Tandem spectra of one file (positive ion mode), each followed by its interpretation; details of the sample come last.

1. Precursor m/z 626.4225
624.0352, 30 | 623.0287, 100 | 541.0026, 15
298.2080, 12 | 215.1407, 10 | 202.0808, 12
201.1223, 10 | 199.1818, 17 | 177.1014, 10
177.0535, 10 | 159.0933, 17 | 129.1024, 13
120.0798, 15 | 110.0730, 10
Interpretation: Small ions: 129.1024 C6H13N2O+. Eluted at 4.5 min.

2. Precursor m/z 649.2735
368.1156, 21 | 367.1147, 67 C21H19O6+ | 355.1151, 17 C20H19O6+
336.0960, 18 C20H16O5+• | 335.0896, 100 C20H15O5+ | 244.1603, 17
213.0527, 22 C13H9O3+ | 203.1002, 19 C8H15N2O4+ | 201.0523, 66 C12H9O3+
177.0546, 45 C10H9O3+ | 167.0681, 28 C9H11O3+ | 136.0748, 30 C8H10NO+
129.1042, 25 | 86.0962, 16 C5H12N+
Interpretation: Likely formula C35H40N2O10 ([M+H]+, ion C35H41N2O10+). A better scan would help confirm this. Estimated probability 0.79. Eluted at 4.7 min.

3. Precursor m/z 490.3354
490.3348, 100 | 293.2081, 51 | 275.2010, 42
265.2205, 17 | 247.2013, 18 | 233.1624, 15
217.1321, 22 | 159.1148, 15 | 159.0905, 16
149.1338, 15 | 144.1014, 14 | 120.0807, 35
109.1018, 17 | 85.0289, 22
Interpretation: Small ions: 159.0905 C10H11N2+, 85.0289 C4H5O2+. Eluted at 4.4 min.

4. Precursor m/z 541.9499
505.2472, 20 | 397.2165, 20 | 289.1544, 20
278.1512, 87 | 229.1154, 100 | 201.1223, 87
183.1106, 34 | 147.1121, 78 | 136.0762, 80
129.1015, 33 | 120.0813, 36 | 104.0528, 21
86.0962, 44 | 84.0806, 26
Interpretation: Small ions: 86.0962 C5H12N+, 84.0806 C5H10N+. Eluted at 4.7 min.

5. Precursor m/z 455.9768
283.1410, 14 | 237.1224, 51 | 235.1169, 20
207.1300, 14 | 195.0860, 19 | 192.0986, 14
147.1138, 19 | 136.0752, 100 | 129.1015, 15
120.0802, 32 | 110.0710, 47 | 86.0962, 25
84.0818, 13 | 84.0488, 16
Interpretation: Small ions: 86.0962 C5H12N+. Eluted at 4.5 min.

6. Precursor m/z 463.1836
463.1825, 100 precursor | 209.1292, 14 | 201.1231, 23
187.1166, 12 | 181.0978, 11 | 173.1247, 12
169.0956, 12 C8H13N2O2+ | 159.0924, 28 | 146.0593, 14 C9H8NO+
136.0738, 14 C8H10NO+ | 120.0827, 53 | 119.0844, 13 C9H11+
110.0694, 11 | 84.0481, 14
Interpretation: Ion formula C24H28N2NaO6+; adduct and structure open. Class: Cinnamic acids and derivatives. This ion alone may not settle the call. Estimated probability 0.94. Eluted at 4.4 min.

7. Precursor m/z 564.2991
508.2487, 20 | 464.2882, 19 C25H40N2O6+• | 410.2076, 20
393.2256, 21 C22H33O6+ | 249.1574, 13 C14H21N2O2+ | 248.1480, 15
247.1412, 65 | 229.1545, 21 C11H21N2O3+ | 220.1515, 25
219.1470, 100 C13H19N2O+ | 215.1405, 14 | 137.0767, 14
136.0766, 74 | 120.0806, 46
Interpretation: Tentative composition C27H42N5O8+. A better scan would help confirm this. Estimated probability 0.80. Eluted at 4.5 min.

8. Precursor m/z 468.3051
468.3097, 19 | 422.3054, 6 | 212.1259, 5 C11H18NO3+
201.1238, 6 | 200.1379, 6 C9H18N3O2+ | 173.1327, 5 C13H17+
156.0765, 79 C6H10N3O2+ | 129.1007, 7 C6H13N2O+ | 120.0807, 10
112.0902, 6 | 110.0716, 100 C5H8N3+ | 109.1010, 9 C8H13+
97.0635, 5 C6H9O+ | 95.0516, 5
Interpretation: Likely formula C24H41N3O6 ([M+H]+, ion C24H42N3O6+). Estimated probability 0.76. Eluted at 4.4 min.
Possible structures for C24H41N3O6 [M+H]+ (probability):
- CCCCCCCCC1OOC(CCCCCCCC(=O)NC(Cc2cnc[nH]2)C(=O)O)O1 (in silico): 0.13
- something else: 0.87

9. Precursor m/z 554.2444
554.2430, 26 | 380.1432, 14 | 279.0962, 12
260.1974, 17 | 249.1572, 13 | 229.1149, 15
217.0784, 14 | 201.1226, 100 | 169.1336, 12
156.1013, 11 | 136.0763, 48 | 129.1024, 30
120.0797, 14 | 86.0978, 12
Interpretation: Small ions: 169.1336 C9H17N2O+, 129.1024 C6H13N2O+. Eluted at 4.6 min.

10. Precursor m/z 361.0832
230.0419, 5 C12H8NO4+ | 229.0491, 18 | 228.0458, 100 C13H10NOS+
194.0583, 7 C13H8NO+ | 182.0576, 13 C12H8NO+ | 167.0712, 3
154.0657, 5 | 119.0836, 3 | 115.0548, 4
Interpretation: Likely formula C17H16N2O5S ([M+H]+, ion C17H17N2O5S+). Estimated probability 0.77. Eluted at 4.6 min.

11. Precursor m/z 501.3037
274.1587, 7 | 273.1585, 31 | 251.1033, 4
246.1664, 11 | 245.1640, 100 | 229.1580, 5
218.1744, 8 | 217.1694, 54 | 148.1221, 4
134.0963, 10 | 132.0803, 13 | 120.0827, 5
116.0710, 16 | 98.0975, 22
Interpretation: Small ions: 134.0963 C9H12N+, 132.0803 C9H10N+, 116.0710 C5H10NO2+. Eluted at 4.5 min.

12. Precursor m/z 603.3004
462.2630, 10 C29H36NO4+ | 341.1658, 20 C11H25N4O8+ | 314.1747, 15
313.1733, 100 C15H25N2O5+ | 295.1650, 7 C15H23N2O4+ | 269.1486, 8 C13H21N2O4+
263.1361, 8 C14H19N2O3+ | 237.1212, 7 C12H17N2O3+ | 228.0895, 14 C13H12N2O2+•
227.1021, 40 C10H15N2O4+ | 200.0906, 28 C9H14NO4+ | 182.0851, 7
120.0801, 17 | 116.0716, 9
Interpretation: Likely formula C30H42N4O9 ([M+H]+, ion C30H43N4O9+). A better scan would help confirm this. Estimated probability 0.86. Eluted at 4.5 min.

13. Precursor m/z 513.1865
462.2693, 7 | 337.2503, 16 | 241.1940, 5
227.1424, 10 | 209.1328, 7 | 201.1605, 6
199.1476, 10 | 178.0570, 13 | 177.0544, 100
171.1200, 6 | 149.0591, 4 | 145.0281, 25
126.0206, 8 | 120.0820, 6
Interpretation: Candidate ion formulas, none certain: C27H33N2O4S2+, score 0.10. Eluted at 4.3 min.

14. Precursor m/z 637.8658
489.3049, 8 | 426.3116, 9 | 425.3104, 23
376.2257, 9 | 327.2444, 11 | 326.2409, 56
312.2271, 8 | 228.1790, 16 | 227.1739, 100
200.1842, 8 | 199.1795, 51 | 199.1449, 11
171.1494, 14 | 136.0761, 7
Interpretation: Small ions: 171.1494 C9H19N2O+, 136.0761 C8H10NO+. Eluted at 4.4 min.

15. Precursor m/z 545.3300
317.1816, 16 | 289.1888, 39 C17H25N2O2+ | 252.1840, 10
207.1093, 9 | 185.1285, 11 C9H17N2O2+ | 177.1098, 25
177.0509, 10 C8H7N3O2+• | 176.1067, 100 C11H14NO+ | 173.0968, 9
159.0885, 12 | 147.1106, 12 | 146.0619, 8
116.0690, 10 C5H10NO2+ | 110.0728, 16
Interpretation: Likely formula C29H44N4O6 ([M+H]+, ion C29H45N4O6+). A better scan would help confirm this. Estimated probability 0.72. Eluted at 4.4 min.

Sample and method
Organism or sample type: Mus musculus
Mass spectrometer: maXis
Run details: extract: methanol-water (7:3); health: healthy; material: caecum; treatment: gavage of phenylalanocholic, leucocholic and tyrosocholic acid mix; method: C18 reverse phase, ESI positive, maXis Impact HD; background: antibiotic treated (ampicillin, vancomycin, neomycin, metronidazole)
Title: Antibiotic Mice All Tissue
Tags: Antibiotics, Bile Acids, Mice tissue
